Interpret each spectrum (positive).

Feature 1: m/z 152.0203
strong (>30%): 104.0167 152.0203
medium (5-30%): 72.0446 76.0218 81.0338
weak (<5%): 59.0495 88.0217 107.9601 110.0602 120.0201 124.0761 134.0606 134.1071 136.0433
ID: Best ion formula, uncertain: C4H10NOS2+. A better scan would help confirm this. Eluted at 8.8 min.
Fragment ions: 152.0203: C4H10NOS2+ precursor | 104.0167: C3H6NOS+ loss of CH4S | 88.0217: C3H6NS+ loss of CH4OS | 76.0218: C2H6NS+ loss of C2H4OS | 72.0446: C3H6NO+ loss of CH4S2

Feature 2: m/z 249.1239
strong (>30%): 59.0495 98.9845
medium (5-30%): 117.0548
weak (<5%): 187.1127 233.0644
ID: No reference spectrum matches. Formula: undetermined. By mass alone: 117.0548 C5H9O3+, 59.0495 C3H7O+. Eluted at 8.8 min.

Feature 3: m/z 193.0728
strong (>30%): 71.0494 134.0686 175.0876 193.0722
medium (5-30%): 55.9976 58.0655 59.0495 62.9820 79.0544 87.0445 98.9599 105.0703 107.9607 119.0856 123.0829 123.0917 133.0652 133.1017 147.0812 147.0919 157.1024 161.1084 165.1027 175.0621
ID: Best ion formula, uncertain: C8H9N4O2+. A better scan would help confirm this. Eluted at 8.9 min.

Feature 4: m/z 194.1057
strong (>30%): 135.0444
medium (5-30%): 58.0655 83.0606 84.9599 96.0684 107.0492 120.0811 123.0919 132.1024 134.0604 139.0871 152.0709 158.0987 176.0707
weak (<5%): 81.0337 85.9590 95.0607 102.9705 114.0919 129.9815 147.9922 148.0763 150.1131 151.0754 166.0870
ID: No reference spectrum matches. Formula: undetermined. By mass alone: 152.0709 C8H10NO2+, 139.0871 C7H11N2O+, 123.0919 C7H11N2+, 120.0811 C8H10N+, 83.0606 C4H7N2+, 58.0655 C3H8N+. Eluted at 8.8 min.

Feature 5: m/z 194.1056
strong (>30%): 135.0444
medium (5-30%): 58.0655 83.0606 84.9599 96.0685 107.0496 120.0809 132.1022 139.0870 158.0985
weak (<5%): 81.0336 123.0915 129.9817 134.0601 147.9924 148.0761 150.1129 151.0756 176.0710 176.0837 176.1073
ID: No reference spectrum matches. Formula: undetermined. By mass alone: 139.0870 C7H11N2O+, 120.0809 C8H10N+, 83.0606 C4H7N2+, 58.0655 C3H8N+. Eluted at 8.9 min.

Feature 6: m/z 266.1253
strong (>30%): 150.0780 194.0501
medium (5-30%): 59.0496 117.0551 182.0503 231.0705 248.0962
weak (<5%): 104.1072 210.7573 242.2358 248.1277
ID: The ion is C11H16N5O3+. A better scan would help confirm this. Eluted at 8.7 min.

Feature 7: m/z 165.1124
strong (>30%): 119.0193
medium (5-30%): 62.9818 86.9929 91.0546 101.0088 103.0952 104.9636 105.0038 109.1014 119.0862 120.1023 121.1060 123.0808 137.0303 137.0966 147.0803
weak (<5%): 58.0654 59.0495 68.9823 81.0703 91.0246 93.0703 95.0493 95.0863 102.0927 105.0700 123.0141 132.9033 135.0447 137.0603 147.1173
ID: Best ion formula, uncertain: C7H17O4+. The call may need more than this one scan. Much of the strong signal is not assigned to this ion. Eluted at 8.9 min.

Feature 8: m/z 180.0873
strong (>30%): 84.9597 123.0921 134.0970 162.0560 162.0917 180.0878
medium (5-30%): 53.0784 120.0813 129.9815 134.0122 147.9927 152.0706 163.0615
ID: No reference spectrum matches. Formula: undetermined. Eluted at 8.9 min.

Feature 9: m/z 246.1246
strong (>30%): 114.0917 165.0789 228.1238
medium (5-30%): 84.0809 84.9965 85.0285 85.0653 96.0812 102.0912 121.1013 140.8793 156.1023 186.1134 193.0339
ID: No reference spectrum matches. Formula: undetermined. By mass alone: 156.1023 C8H14NO2+, 121.1013 C9H13+, 114.0917 C6H12NO+, 102.0912 C5H12NO+, 96.0812 C6H10N+, 85.0653 C5H9O+, 85.0285 C4H5O2+, 84.0809 C5H10N+. Eluted at 8.8 min.

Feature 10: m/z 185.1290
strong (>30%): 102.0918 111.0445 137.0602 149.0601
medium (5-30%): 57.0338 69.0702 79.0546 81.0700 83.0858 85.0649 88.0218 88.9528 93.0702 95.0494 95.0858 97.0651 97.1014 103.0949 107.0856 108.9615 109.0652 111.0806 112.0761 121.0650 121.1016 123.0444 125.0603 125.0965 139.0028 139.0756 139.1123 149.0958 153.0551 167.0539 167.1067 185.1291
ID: Best ion formula, uncertain: C9H17N2O2+. Eluted at 8.9 min.

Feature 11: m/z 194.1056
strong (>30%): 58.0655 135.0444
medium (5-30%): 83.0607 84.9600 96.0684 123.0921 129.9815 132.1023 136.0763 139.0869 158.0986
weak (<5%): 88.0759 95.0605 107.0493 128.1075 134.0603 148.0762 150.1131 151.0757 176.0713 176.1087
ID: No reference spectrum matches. Formula: undetermined. By mass alone: 139.0869 C7H11N2O+, 136.0763 C8H10NO+, 123.0921 C7H11N2+, 83.0607 C4H7N2+, 58.0655 C3H8N+. Eluted at 8.7 min.

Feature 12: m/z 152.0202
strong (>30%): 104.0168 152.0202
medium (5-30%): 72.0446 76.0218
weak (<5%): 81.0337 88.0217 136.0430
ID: Best ion formula, uncertain: C4H10NOS2+. Eluted at 8.8 min.
Fragment ions: 152.0202: C4H10NOS2+ precursor | 104.0168: C3H6NOS+ loss of CH4S | 88.0217: C3H6NS+ loss of CH4OS | 76.0218: C2H6NS+ loss of C2H4OS | 72.0446: C3H6NO+ loss of CH4S2

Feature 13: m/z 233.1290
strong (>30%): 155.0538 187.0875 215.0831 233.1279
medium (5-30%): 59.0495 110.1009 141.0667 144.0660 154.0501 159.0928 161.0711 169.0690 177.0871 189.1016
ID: Best ion formula, uncertain: C13H17N2O2+. A better scan would help confirm this. Eluted at 8.7 min.

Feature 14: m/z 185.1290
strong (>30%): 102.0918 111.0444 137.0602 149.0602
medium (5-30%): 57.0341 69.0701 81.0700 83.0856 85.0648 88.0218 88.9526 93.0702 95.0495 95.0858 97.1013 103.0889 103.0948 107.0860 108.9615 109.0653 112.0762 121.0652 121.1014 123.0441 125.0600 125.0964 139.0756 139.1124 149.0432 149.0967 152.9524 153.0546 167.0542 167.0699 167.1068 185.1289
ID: Best ion formula, uncertain: C9H17N2O2+. Eluted at 8.8 min.

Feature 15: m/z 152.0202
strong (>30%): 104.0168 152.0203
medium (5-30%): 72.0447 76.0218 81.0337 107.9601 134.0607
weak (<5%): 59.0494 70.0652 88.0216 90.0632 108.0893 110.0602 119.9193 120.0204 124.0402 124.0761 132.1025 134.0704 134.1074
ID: Best ion formula, uncertain: C4H10NOS2+. A better scan would help confirm this. Eluted at 8.9 min.
Fragment ions: 152.0203: C4H10NOS2+ precursor | 104.0168: C3H6NOS+ loss of CH4S | 88.0216: C3H6NS+ loss of CH4OS | 76.0218: C2H6NS+ loss of C2H4OS | 72.0447: C3H6NO+ loss of CH4S2 | 59.0494: C3H7O+ loss of CH3NS2

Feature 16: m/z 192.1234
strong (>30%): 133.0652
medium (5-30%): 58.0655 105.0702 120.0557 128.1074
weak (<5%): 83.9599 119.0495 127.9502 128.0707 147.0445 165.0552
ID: Best ion formula, uncertain: C8H18NO4+. The call may need more than this one scan. Eluted at 8.8 min.

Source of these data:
MS platform: Q Exactive
Study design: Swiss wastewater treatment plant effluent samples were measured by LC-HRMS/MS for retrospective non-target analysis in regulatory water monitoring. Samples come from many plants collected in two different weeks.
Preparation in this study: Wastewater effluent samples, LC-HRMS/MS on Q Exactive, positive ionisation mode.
Method: positive mode LC-MS/MS Q Exactive
Material: wastewater effluent
Project: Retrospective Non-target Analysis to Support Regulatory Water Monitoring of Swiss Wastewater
